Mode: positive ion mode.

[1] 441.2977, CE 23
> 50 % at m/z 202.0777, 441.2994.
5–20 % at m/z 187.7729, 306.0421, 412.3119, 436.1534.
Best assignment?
Tentative composition C26H42NaO4+. Another ion of the same compound would help confirm this. The spectrum may be mixed. Elutes at 26.9 min.

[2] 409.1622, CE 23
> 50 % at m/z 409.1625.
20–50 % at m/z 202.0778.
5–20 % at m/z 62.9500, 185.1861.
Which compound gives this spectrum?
Tentative composition C22H26NaO6+. Elutes at 26.9 min.

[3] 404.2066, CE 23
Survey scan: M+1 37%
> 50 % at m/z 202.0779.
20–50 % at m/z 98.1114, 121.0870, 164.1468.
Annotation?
Tentative composition C22H30NO6+. A better scan would help confirm this. Elutes at 26.9 min.
Structure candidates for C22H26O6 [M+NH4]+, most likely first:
- Tofogliflozin, CCc1ccc(Cc2ccc3c(c2)C2(OC3)OC(CO)C(O)C(O)C2O)cc1: 0.10
- none of these: 0.90

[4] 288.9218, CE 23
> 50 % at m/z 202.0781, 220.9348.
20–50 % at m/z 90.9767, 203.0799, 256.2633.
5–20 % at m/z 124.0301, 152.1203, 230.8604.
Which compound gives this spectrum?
Reads as inorganic or metal-containing ion. A better scan would help confirm this. Elutes at 26.9 min.

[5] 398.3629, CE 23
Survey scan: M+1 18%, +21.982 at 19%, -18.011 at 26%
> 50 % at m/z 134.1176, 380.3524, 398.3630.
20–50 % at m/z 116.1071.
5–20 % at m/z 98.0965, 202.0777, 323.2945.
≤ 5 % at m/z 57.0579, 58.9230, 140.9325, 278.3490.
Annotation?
Tentatively the lipid FA 18:1 amide of diisopropanolamine (C24H47NO3, [M+H]+). Elutes at 26.9 min.
Fragment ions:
- 98.0965 C6H12N+
- 116.1071 C6H14NO+
- 134.1176 C6H16NO2+
- 323.2945 C21H39O2+ (loss of C3H9NO)
- 380.3524 C24H46NO2+ (loss of H2O)
- 398.3630 C24H48NO3+ precursor

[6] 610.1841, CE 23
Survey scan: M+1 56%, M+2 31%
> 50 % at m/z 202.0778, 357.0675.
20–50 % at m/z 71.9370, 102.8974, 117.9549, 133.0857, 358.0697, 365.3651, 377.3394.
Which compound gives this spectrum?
Reads as siloxane background ion. A better scan would help confirm this. Elutes at 26.9 min.

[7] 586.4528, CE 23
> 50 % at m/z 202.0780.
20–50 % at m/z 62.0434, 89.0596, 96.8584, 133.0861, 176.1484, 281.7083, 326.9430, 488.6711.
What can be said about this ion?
Composition C29H64NO10+; not identified further. A better scan would help confirm this. The spectrum may be mixed. Elutes at 26.9 min.

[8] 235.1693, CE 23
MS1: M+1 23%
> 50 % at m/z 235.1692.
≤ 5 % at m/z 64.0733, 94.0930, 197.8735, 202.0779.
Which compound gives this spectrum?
Tentative composition C15H23O2+. Elutes at 27.0 min.

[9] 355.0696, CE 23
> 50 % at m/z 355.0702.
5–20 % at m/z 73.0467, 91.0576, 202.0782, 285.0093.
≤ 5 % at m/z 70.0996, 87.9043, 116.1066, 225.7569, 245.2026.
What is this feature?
Reads as siloxane background ion. Elutes at 27.0 min.

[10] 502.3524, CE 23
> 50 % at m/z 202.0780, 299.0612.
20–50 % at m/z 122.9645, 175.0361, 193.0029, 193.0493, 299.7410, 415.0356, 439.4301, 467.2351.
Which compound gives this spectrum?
Reads as siloxane background ion. A better scan would help confirm this. Elutes at 27.0 min.

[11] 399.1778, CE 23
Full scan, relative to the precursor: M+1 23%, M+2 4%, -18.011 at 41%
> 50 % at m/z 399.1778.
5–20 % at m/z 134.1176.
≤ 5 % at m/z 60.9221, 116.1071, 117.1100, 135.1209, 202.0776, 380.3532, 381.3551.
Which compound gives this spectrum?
Unknown. Elutes at 27.0 min.

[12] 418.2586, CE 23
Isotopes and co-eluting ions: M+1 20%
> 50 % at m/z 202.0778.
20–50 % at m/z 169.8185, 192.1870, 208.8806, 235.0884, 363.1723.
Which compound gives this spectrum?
Tentative composition C24H36NO5+. A better scan would help confirm this. Elutes at 27.0 min.
Structure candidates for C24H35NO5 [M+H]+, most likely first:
- Decoquinate, CCCCCCCCCCOc1cc2c(O)c(C(=O)OCC)cnc2cc1OCC: 0.22
- none of these: 0.78

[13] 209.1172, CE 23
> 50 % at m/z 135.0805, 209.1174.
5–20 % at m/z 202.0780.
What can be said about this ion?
Ion C12H17O3+, likely [M+H]+ of C12H16O3; structure open. Elutes at 27.0 min.
Fragment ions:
- 135.0805 C9H11O+ (loss of C3H6O2)
- 209.1174 C12H17O3+ precursor

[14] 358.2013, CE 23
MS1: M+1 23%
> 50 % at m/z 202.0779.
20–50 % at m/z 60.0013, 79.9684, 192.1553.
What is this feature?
Tentative composition C21H28NO4+. A better scan would help confirm this. Elutes at 27.0 min.

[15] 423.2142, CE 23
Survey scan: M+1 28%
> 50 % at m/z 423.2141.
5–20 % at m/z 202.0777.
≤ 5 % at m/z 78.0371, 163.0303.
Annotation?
Tentative composition C24H32NaO5+. Another ion of the same compound would help confirm this. Elutes at 27.0 min.

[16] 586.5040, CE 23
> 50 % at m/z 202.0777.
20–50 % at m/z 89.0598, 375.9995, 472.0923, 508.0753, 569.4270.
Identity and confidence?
Tentative composition C34H68NO6+. A better scan would help confirm this. Elutes at 27.0 min.

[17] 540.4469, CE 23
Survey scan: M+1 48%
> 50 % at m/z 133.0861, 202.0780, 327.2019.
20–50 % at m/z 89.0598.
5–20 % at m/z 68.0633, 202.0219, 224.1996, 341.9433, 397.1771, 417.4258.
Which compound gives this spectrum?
[M+NH4]+ of C28H58O8; a weak lead is CCCCCCCCCCCCCCOCCOCCOCCOCCOCCOCCOCCO or something close to it. Elutes at 27.0 min.
Structure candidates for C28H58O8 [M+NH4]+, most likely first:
- CCCCCCCCCCCCCCOCCOCCOCCOCCOCCOCCOCCO: 0.40
- CCCCCCCCCCCCC(C)OCCOCCOCCOCCOCCOCCOCCO (in silico): 0.03
- none of these: 0.57
Fragment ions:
- 327.2019 C14H31O8+

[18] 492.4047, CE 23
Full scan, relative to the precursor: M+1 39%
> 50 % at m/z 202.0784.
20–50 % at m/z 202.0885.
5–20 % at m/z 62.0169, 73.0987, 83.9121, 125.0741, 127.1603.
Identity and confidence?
Tentative composition C30H54NO4+. A better scan would help confirm this. Some main peaks are unassigned, so the spectrum may be mixed. Elutes at 27.0 min.

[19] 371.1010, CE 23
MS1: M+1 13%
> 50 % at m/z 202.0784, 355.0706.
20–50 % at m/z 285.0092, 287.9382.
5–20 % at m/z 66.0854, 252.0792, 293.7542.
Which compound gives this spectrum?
Reads as siloxane background ion. A better scan would help confirm this. Elutes at 27.0 min.

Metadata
Sample origin: Homo sapiens
Mass spectrometer: Thermo Orbitrap Exploris 240
Study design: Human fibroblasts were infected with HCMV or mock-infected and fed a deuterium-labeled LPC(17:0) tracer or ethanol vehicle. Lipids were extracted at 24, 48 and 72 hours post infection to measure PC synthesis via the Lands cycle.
Run details: material: cultured fibroblast cells; time: 24 hours post infection; strain: HFF-hTERT fibroblasts; treatment: HCMV infection (TB40/E-GFP); sample source: Primary human fibroblast cells (HFF)
Data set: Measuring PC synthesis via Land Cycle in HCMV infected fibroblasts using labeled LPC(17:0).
